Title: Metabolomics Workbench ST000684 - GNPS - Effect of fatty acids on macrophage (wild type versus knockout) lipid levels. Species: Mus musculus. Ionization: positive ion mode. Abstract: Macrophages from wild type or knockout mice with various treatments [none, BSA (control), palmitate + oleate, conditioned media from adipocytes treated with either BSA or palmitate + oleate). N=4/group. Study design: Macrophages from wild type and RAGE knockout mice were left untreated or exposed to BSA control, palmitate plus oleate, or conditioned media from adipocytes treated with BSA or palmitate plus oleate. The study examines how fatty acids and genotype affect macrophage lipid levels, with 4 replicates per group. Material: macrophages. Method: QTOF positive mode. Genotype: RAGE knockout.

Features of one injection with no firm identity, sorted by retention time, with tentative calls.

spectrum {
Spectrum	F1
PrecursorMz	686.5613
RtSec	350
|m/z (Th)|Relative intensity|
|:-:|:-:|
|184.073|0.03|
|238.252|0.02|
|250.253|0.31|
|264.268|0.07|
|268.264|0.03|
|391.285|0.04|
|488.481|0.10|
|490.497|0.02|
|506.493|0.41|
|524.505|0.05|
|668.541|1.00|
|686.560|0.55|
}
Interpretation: A weak lead: HexCer 33:1;O2, C39H75NO8, [M+H]+.
Peaks: m/z 250.253 C17H32N+ | m/z 264.268 C18H34N+ | m/z 488.481 C33H62NO+ | m/z 506.493 C33H64NO2+ | m/z 524.505 C33H66NO3+ | m/z 668.541 C39H74NO7+ loss of H2O | m/z 686.560 C39H76NO8+ precursor

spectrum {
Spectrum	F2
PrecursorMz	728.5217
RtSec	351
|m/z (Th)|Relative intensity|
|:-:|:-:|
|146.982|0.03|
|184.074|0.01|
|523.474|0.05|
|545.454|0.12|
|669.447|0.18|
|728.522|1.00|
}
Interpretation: Likely formula C38H76NO8P ([M+Na]+, ion C38H76NNaO8P+). Likely class: Glycerophospholipids.
Peaks: m/z 146.982 C2H5NaO4P+ | m/z 523.474 C33H63O4+ | m/z 669.447 C35H67NaO8P+ loss of C3H9N | m/z 728.522 C38H76NNaO8P+ precursor

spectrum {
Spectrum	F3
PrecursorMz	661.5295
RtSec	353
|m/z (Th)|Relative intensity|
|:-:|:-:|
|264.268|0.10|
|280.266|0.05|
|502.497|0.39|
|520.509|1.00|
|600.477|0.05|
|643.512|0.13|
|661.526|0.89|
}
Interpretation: Probably PE-Cer 34:1;O2, C36H73N2O6P, as [M+H]+.
Peaks: m/z 264.268 C18H34N+ | m/z 502.497 C34H64NO+ | m/z 520.509 C34H66NO2+ | m/z 600.477 C34H67NO5P+ loss of C2H7NO | m/z 661.526 C36H74N2O6P+ precursor

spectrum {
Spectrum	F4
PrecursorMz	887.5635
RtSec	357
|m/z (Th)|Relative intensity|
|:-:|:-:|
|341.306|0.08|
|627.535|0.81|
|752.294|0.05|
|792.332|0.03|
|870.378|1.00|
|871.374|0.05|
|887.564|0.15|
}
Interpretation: The ion is C47H84O13P+. Some main peaks are unassigned, so the spectrum may be mixed.

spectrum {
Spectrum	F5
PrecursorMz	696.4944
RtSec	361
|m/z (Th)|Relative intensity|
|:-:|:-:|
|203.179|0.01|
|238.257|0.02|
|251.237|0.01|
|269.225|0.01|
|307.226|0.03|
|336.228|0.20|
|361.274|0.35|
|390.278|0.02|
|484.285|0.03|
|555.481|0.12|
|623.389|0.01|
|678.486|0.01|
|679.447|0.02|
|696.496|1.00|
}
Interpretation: A weak lead: PE O-34:5, C39H70NO7P, [M+H]+.
Peaks: m/z 203.179 C15H23+ | m/z 307.226 C19H31O3+ | m/z 336.228 C16H35NO4P+ | m/z 361.274 C23H37O3+ | m/z 390.278 C20H41NO4P+ | m/z 484.285 C25H43NO6P+ | m/z 555.481 C37H63O3+ | m/z 696.496 C39H71NO7P+ precursor

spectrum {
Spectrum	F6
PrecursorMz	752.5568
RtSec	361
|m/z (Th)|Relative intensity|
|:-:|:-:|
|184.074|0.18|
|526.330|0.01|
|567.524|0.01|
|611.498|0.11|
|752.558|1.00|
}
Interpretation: Likely formula C43H78NO7P ([M+H]+, ion C43H79NO7P+).
Peaks: m/z 184.074 C5H15NO4P+ | m/z 526.330 C28H49NO6P+ | m/z 752.558 C43H79NO7P+ precursor

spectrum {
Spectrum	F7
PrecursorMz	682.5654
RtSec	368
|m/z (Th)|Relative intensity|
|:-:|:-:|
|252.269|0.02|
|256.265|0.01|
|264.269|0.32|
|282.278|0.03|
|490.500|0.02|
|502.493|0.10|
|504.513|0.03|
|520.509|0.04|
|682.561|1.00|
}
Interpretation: Probably HexCer 34:1;O2, C40H77NO8, as [M+H-H2O]+.
Peaks: m/z 252.269 C17H34N+ | m/z 264.269 C18H34N+ | m/z 282.278 C18H36NO+ | m/z 490.500 C33H64NO+ | m/z 504.513 C34H66NO+ | m/z 520.509 C34H66NO2+ | m/z 682.561 C40H76NO7+ precursor

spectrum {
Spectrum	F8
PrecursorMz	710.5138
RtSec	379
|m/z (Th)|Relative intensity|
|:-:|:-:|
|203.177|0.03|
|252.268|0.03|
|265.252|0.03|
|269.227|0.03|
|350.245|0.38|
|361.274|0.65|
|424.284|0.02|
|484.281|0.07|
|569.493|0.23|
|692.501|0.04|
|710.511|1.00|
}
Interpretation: Ion formula probably C40H73NO7P+.
Peaks: m/z 252.268 C17H34N+ | m/z 265.252 C18H33O+ | m/z 269.227 C20H29+ | m/z 361.274 C23H37O3+ | m/z 484.281 C25H43NO6P+ | m/z 569.493 C38H65O3+ | m/z 692.501 C40H71NO6P+ loss of H2O | m/z 710.511 C40H73NO7P+ precursor

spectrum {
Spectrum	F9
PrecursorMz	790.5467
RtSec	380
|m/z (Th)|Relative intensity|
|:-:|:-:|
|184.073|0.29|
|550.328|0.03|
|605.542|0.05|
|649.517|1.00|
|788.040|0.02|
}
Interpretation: Ion formula probably C45H77NO8P+.

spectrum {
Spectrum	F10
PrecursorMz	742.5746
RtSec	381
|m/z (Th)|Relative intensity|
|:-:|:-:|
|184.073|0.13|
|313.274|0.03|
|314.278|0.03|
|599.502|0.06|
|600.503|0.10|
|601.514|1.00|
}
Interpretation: Probably PC O-34:3, C42H80NO7P, as [M+H]+. A better scan would help confirm this.
Peaks: m/z 184.073 C5H15NO4P+ | m/z 599.502 C39H67O4+

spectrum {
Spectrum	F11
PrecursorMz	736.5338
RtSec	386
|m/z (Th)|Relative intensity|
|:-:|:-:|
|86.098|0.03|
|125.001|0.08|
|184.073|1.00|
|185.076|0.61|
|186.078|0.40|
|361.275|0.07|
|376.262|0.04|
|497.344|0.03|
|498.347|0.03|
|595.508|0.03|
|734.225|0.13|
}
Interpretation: Likely formula C42H74NO7P ([M+H]+, ion C42H75NO7P+).

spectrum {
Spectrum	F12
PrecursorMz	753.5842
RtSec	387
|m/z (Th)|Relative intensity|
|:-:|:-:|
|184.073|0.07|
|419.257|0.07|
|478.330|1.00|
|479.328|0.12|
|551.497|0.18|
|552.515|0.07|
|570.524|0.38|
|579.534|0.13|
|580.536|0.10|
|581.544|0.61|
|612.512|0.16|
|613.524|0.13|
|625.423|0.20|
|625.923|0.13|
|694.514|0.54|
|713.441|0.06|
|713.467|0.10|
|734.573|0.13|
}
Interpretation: Probably SM 36:1;O2, C41H83N2O6P, as [M+Na]+. A better scan would help confirm this.
Peaks: m/z 419.257 C21H40O6P+ | m/z 479.328 C26H49NaO4P+ | m/z 694.514 C38H74NNaO6P+ loss of C3H9N

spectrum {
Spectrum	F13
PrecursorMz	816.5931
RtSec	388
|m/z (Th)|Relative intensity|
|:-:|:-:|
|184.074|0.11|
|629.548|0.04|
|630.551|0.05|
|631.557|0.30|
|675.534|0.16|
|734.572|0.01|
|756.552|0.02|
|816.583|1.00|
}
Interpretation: Ion formula probably C48H83NO7P+. A better scan would help confirm this.
Peaks: m/z 184.074 C5H15NO4P+ | m/z 629.548 C41H73O4+ | m/z 816.583 C48H83NO7P+ precursor

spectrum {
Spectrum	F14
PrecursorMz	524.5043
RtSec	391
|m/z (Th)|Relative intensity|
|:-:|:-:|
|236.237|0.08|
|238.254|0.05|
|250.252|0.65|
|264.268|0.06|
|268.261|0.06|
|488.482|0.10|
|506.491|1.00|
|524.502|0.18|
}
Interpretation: A weak lead: Cer 33:1;O2, C33H65NO3, [M+H]+.
Peaks: m/z 236.237 C16H30N+ | m/z 238.254 C16H32N+ | m/z 250.252 C17H32N+ | m/z 264.268 C18H34N+ | m/z 488.482 C33H62NO+ loss of 2 H2O | m/z 506.491 C33H64NO2+ loss of H2O | m/z 524.502 C33H66NO3+ precursor

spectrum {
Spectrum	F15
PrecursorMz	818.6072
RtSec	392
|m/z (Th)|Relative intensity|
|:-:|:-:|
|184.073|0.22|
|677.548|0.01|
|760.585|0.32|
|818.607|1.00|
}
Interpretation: Ion formula probably C48H85NO7P+.

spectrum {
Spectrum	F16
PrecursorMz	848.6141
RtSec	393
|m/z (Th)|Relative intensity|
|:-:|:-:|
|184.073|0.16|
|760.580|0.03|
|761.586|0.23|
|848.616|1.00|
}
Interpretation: Likely formula C49H86NO8P ([M+H]+, ion C49H87NO8P+).
Peaks: m/z 184.073 C5H15NO4P+ | m/z 761.586 C46H82O6P+ loss of C3H5NO2 | m/z 848.616 C49H87NO8P+ precursor

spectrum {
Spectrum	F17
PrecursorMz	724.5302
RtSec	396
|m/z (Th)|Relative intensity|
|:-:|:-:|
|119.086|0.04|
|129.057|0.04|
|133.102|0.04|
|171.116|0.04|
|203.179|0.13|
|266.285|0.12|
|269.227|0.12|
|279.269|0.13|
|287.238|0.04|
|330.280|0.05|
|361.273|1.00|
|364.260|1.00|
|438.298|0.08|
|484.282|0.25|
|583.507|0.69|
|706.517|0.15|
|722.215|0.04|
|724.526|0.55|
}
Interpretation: A weak lead: PE O-36:5, C41H74NO7P, [M+H]+.
Peaks: m/z 119.086 C9H11+ | m/z 203.179 C15H23+ | m/z 266.285 C18H36N+ | m/z 269.227 C20H29+ | m/z 279.269 C19H35O+ | m/z 330.280 C22H36NO+ | m/z 361.273 C23H37O3+ | m/z 364.260 C18H39NO4P+ | m/z 438.298 C21H45NO6P+ | m/z 484.282 C25H43NO6P+ | m/z 583.507 C39H67O3+ | m/z 706.517 C41H73NO6P+ loss of H2O | m/z 724.526 C41H75NO7P+ precursor

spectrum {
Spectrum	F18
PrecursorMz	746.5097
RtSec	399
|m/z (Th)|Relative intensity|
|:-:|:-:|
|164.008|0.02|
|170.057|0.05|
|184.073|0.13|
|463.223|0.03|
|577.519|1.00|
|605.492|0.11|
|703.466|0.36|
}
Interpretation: Ion formula probably C41H74NNaO7P+.
Peaks: m/z 703.466 C39H69NaO7P+ loss of C2H5N

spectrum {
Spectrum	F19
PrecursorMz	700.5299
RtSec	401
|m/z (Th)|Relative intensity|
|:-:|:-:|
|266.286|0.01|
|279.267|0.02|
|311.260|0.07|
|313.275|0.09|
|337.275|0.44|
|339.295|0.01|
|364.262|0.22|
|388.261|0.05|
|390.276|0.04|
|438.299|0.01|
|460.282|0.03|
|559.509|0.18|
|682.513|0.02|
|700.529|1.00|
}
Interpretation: A weak lead: PE O-34:3, C39H74NO7P, [M+H]+.
Peaks: m/z 313.275 C19H37O3+ | m/z 337.275 C21H37O3+ | m/z 388.261 C20H39NO4P+ | m/z 390.276 C20H41NO4P+ | m/z 460.282 C23H43NO6P+ | m/z 559.509 C37H67O3+ | m/z 700.529 C39H75NO7P+ precursor

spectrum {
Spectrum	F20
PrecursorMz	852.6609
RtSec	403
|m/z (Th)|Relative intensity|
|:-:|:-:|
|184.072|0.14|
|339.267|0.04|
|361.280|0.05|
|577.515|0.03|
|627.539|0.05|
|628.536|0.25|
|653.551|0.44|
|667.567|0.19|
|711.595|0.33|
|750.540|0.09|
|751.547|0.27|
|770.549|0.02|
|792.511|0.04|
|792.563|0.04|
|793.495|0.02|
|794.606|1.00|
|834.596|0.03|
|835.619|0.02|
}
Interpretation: Ion formula probably C48H91N3O7P+. This ion alone may not settle the call.
Peaks: m/z 750.540 C43H77NO7P+ | m/z 794.606 C46H85NO7P+ loss of C2H6N2

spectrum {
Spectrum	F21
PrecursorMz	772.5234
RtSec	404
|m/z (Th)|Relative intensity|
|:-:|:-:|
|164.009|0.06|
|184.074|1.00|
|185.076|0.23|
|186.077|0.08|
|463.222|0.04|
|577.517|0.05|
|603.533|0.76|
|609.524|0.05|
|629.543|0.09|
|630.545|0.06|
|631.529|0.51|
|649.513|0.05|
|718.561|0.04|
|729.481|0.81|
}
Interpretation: Ion formula probably C43H76NNaO7P+. A better scan would help confirm this.
Peaks: m/z 164.009 C2H8NNaO4P+ | m/z 729.481 C41H71NaO7P+ loss of C2H5N

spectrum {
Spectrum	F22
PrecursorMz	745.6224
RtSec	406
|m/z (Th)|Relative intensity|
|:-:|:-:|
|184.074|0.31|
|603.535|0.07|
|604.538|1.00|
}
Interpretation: The ion is C42H86N2O6P+.

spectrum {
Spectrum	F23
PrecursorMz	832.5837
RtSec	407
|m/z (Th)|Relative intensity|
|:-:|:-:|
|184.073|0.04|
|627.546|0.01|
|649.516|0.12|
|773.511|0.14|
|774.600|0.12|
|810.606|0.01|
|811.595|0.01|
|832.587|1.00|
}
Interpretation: Likely formula C46H84NO8P ([M+Na]+, ion C46H84NNaO8P+). Likely class: Glycerophospholipids. A better scan would help confirm this.
Peaks: m/z 773.511 C43H75NaO8P+ loss of C3H9N | m/z 832.587 C46H84NNaO8P+ precursor

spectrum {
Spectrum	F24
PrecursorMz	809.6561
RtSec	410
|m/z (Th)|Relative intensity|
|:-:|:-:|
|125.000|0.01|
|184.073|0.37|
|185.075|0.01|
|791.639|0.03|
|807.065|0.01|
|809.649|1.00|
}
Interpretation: Likely formula C47H89N2O6P ([M+H]+, ion C47H90N2O6P+).
Peaks: m/z 184.073 C5H15NO4P+ | m/z 791.639 C47H88N2O5P+ loss of H2O | m/z 809.649 C47H90N2O6P+ precursor

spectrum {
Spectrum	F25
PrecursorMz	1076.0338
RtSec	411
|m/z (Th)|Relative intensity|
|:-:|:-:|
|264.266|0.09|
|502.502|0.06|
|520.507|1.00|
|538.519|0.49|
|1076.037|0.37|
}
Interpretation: The ion is C68H135N2O6+. Some main peaks are unassigned, so the spectrum may be mixed.
